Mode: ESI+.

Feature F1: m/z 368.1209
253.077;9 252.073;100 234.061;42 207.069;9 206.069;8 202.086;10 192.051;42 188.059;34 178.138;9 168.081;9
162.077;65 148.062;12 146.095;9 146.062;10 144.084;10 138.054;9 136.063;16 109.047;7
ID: Ion formula probably C14H18N5O7+. Class: Purine nucleosides. (p = 0.61). Elutes at 0.7 min.
Ranked candidates for C14H17N5O7 [M+H]+: O=C(O)CC(Nc1ncnc2c1ncn2C1CC(O)C(CO)O1)C(=O)O (in silico): 12%; other: 88%
Peaks: 136.063 = C7H8N2O+•; 138.054 = C7H8NO2+; 148.062 = C6H6N5+; 168.081 = C12H10N+; 202.086 = C12H12NO2+; 252.073 = C9H10N5O4+

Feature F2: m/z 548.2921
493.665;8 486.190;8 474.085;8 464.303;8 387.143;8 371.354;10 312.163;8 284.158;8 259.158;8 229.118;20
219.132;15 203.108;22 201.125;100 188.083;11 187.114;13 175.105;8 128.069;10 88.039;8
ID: The ion is C23H42N5O10+. A better scan would help confirm this. Elutes at 2.7 min.

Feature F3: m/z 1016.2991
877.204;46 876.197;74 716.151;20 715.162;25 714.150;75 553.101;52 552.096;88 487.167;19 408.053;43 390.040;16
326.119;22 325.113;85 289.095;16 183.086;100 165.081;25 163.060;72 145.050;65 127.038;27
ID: By mass alone: 163.060 C6H11O5+, 145.050 C6H9O4+. Commonly read as 163.060 (hexose oxonium), though other structures fit. Elutes at 3.1 min.

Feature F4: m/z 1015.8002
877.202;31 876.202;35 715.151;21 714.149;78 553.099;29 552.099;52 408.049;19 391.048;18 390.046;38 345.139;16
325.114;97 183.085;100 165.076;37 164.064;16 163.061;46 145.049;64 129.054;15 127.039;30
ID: By mass alone: 165.076 C6H13O5+, 145.049 C6H9O4+, 129.054 C6H9O3+, 127.039 C6H7O3+. Elutes at 3.2 min.

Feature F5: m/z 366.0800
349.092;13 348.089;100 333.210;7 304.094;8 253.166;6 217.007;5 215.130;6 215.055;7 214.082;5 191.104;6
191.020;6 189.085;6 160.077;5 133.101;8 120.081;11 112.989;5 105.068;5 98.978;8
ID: By mass alone: 133.101 C10H13+, 120.081 C8H10N+. Elutes at 3.4 min.

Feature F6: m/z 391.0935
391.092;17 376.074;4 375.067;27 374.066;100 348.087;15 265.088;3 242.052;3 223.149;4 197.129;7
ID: Losses from the precursor: HNCO to 348.087. Ranked ion formulas (unconfirmed): C16H18F3N2O4S+ (58% of fragment height). Elutes at 3.8 min.

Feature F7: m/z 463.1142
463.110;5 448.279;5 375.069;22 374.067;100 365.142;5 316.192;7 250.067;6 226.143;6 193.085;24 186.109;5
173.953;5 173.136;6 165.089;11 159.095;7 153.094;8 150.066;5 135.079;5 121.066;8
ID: Ion formula probably C22H19ClF3N4O2+. (p = 0.54). Elutes at 4.0 min.
Ranked candidates for C22H20ClF3N4O3 [M+H-H2O]+: O=C1CCC(C(=O)N(c2cncc(F)c2)C(C(=O)NC2CC(F)(F)C2)c2ccccc2Cl)N1: 21%; other: 79%
Peaks: 121.066 = C5H10FO2+; 150.066 = C7H8N3O+; 153.094 = C4H11F2N4+; 165.089 = C8H12F3+; 193.085 = C6H14ClN4O+; 374.067 = C19H12ClF3N3+ loss of C3H7NO2; 463.110 = C22H19ClF3N4O2+ precursor

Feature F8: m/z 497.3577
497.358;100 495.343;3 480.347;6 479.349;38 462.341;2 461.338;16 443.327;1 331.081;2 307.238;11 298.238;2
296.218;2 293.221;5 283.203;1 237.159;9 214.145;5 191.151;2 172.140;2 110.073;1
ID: Ion formula probably C27H49N2O6+. (p = 0.77). Elutes at 4.6 min.
Peaks: 237.159 = C13H21N2O2+; 293.221 = C17H29N2O2+; 307.238 = C18H31N2O2+; 461.338 = C27H45N2O4+ loss of 2 H2O; 479.349 = C27H47N2O5+ loss of H2O; 497.358 = C27H49N2O6+ precursor

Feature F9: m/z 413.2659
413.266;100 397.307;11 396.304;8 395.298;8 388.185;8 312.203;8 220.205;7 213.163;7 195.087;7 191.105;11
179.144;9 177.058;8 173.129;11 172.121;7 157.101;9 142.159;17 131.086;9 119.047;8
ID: The ion is C24H38NaO4+. This ion alone may not settle the call. Elutes at 4.7 min.

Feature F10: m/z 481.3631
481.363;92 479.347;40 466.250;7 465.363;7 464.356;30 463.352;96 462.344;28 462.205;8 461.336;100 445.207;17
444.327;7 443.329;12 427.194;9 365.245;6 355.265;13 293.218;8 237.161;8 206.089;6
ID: Losses from the precursor: H2O to 463.352. Ranked ion formulas (unconfirmed): C27H49N2O5+ (49% of fragment height). If right, neutral C27H48N2O5, [M+H]+. Elutes at 4.9 min.

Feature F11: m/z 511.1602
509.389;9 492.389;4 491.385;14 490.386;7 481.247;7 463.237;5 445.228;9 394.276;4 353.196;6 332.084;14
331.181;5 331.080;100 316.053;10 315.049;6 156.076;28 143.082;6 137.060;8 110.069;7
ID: Ion formula probably C27H27O10+. Class: Flavonoids. (p = 0.80). Elutes at 5.2 min.
Ranked candidates for C27H26O10 [M+H]+: COc1cc(CC(CO)Oc2c(OC)cc(-c3cc(=O)c4c(O)cc(O)cc4o3)cc2OC)ccc1O: 7%; COc1cc(-c2cc(=O)c3c(O)cc(O)cc3o2)cc(OC)c1OC(C(C)O)C(O)c1ccc(O)cc1: 4%; other: 89%
Peaks: 137.060 = C8H9O2+; 315.049 = C16H11O7+; 331.080 = C17H15O7+

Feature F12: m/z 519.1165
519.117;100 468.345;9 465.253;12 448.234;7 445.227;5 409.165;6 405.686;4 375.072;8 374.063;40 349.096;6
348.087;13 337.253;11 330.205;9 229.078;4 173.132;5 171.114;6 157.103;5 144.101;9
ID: By mass alone: 173.132 C13H17+. Elutes at 5.5 min.

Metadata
Source: Mus musculus
Instrument: impact
This injection: material: caecum tissue; method: C18 RP-UHPLC, Bruker Maxis Impact, positive ESI; health: healthy; extract: methanol-water (1:1)
Study: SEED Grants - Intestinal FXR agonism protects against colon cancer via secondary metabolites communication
Tags: SEED Grants, Mouse, GNPS, Metabolomics
